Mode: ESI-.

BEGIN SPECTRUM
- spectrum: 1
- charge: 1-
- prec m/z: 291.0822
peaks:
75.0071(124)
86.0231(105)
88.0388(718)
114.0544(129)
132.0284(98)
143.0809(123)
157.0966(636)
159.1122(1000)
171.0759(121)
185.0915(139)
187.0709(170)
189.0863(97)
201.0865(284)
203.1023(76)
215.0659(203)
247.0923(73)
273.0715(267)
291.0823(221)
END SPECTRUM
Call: EDTA, O=C(O)CN(CCN(CC(=O)O)CC(=O)O)CC(=O)O; C10H16N2O8, [M-H]-. No standard was run. Observed at 467 s. Energy setting: 35.

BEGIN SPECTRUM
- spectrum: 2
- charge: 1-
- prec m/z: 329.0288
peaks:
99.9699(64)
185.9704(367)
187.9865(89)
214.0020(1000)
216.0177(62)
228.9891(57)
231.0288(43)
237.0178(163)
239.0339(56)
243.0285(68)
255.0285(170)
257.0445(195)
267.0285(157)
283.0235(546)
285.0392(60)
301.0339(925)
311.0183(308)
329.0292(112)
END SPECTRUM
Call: Best ion formula, uncertain: C16H9O8-. This spectrum alone may not be enough to confirm it. (p = 0.72). Observed at 470 s. Energy setting: 35.
Peaks:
  329.0292 C16H9O8- (precursor)
  301.0339 C15H9O7- (CO lost)
  285.0392 C15H9O6- (CO2 lost)
  257.0445 C14H9O5- (C2O3 lost)
  243.0285 C13H7O5- (C3H2O3 lost)
  231.0288 C12H7O5- (C4H2O3 lost)

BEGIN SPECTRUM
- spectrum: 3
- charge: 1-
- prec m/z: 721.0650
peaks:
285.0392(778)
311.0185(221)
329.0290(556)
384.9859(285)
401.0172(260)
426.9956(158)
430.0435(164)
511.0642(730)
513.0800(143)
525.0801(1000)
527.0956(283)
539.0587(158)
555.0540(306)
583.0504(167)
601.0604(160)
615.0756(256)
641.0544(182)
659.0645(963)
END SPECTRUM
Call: Tentative formulas, best first: C33H21O19- (score 0.46, explains 96%); C26H26O22P- (score 0.33, explains 100%). Observed at 473 s. Energy setting: 35.

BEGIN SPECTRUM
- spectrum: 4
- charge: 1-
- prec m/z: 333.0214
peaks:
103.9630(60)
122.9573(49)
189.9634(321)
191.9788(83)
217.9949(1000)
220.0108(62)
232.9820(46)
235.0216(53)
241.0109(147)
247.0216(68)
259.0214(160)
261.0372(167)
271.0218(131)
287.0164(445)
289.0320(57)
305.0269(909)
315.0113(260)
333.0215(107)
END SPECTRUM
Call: Precursor loses H2O to 315.0113, CO to 305.0269, CH2O2 to 287.0164, C2H2O3 to 259.0214. Tentative formulas, best first: C10H9N2O11- (score 0.47, explains 91%); C11H13N2O6S2- (score 0.12, explains 100%). Observed at 473 s. Energy setting: 35.

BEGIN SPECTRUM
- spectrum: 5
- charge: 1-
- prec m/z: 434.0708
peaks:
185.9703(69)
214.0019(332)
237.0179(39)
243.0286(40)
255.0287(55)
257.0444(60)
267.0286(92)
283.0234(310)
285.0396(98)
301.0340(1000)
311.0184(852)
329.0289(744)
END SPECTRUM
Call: Tentative formulas, best first: C12H21NO14P- (score 0.11, explains 96%). Observed at 476 s. Energy setting: 35.

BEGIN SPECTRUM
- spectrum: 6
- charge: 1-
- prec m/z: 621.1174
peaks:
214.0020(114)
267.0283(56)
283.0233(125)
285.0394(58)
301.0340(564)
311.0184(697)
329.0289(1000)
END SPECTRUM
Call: Tentative formulas, best first: C24H30O17P- (score 0.44, explains 100%). Observed at 479 s. Energy setting: 35.

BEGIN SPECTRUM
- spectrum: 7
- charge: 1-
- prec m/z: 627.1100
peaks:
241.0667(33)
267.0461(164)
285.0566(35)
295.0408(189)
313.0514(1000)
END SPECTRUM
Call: The ion at 313.0514 would be the monomer if this is a proton-bound dimer. Tentative formulas, best first: C26H28O16P- (score 0.46, explains 100%); C27H28ClO15- (score 0.19, explains 100%). Observed at 482 s. Energy setting: 35.

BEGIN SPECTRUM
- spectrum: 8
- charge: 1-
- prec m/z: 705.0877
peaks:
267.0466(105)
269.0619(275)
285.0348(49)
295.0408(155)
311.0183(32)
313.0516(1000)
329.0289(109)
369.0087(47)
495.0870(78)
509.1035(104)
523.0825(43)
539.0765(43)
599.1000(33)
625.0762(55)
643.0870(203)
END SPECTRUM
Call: Tentative formulas, best first: C23H30O23P- (score 0.41, explains 100%); C37H21O15- (score 0.32, explains 100%). Observed at 482 s. Energy setting: 35.

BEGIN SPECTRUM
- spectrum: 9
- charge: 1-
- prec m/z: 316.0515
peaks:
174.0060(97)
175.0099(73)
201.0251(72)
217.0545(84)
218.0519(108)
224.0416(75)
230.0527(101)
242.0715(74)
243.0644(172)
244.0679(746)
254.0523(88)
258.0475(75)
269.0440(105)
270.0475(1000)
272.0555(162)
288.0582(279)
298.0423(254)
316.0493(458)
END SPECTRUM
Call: Precursor loses H2O to 298.0423, CO to 288.0582, CH2O2 to 270.0475, C3H2O3 to 230.0527. Tentative formulas, best first: C7H15N3O9P- (score 0.12, explains 84%). Observed at 485 s. Energy setting: 35.

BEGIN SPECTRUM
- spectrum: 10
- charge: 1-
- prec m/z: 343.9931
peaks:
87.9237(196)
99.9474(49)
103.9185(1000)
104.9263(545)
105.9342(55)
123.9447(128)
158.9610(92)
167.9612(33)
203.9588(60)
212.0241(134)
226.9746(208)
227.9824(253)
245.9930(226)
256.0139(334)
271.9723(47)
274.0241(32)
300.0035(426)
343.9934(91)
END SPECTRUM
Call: Reads as inorganic or metal-containing ion. (p = 0.80). Observed at 488 s. Energy setting: 35.

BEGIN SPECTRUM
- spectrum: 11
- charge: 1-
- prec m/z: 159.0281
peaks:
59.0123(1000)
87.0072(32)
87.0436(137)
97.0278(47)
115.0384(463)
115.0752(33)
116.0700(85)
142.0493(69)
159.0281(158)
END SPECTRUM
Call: Ion formula C6H7O5-; adduct and structure open. Much of the strong signal is not assigned to this ion. Observed at 494 s. Energy setting: 35.

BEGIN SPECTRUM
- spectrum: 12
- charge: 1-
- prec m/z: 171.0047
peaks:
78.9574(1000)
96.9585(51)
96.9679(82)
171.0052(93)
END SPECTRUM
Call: Likely formula C3H9O6P ([M-H]-, ion C3H8O6P-). Much of the strong signal is not assigned to this ion. Observed at 497 s. Energy setting: 35.

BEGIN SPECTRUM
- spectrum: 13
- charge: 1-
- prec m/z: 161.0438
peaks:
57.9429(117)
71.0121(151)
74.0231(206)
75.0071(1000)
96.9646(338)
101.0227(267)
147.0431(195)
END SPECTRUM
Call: Best ion formula, uncertain: C6H9O5-. Much of the strong signal is not assigned to this ion. Observed at 504 s. Energy setting: 35.

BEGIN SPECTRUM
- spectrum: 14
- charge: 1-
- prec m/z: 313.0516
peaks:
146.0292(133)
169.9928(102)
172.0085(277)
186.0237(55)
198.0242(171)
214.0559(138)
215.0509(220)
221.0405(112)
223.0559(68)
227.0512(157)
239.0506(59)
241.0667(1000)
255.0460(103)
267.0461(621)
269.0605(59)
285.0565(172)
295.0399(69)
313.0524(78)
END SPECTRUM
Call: Precursor loses CO to 285.0565, CH2O2 to 267.0461, C3H2O3 to 227.0512. Tentative formulas, best first: C8H13N2O11- (score 0.84, explains 92%). Under C8H13N2O11-: peaks explained: 295.0399 C8H11N2O10-, 285.0565 C7H13N2O10-, 269.0605 C7H13N2O9-, 267.0461 C7H11N2O9-, 255.0460 C6H11N2O9-, 241.0667 C6H13N2O8-, 239.0506 C6H11N2O8-, 227.0512 C5H11N2O8-, 223.0559 C6H11N2O7-, 221.0405 C6H9N2O7-, 215.0509 C4H11N2O8-, 214.0559 C5H12NO8-, 198.0242 C4H8NO8-, 172.0085 C2H6NO8-, 169.9928 C2H4NO8-. Observed at 507 s. Energy setting: 40.

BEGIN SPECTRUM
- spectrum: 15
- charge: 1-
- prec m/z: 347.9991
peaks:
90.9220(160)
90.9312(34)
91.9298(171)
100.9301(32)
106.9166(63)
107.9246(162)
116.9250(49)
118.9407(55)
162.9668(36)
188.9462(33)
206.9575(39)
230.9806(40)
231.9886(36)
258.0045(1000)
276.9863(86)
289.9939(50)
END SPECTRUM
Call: Reads as inorganic or metal-containing ion. (p = 0.80). Observed at 507 s. Energy setting: 40.

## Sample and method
Source: Mus musculus
Mass spectrometer: Thermo Q Exactive Orbitrap
Genotype: Akita diabetic dam
Treatment: 13C-glucose infusion of dam for 3 hours
Material: maternal serum
Health: diabetic pregnancy (hyperglycemic)
Time: embryonic day 18
Project: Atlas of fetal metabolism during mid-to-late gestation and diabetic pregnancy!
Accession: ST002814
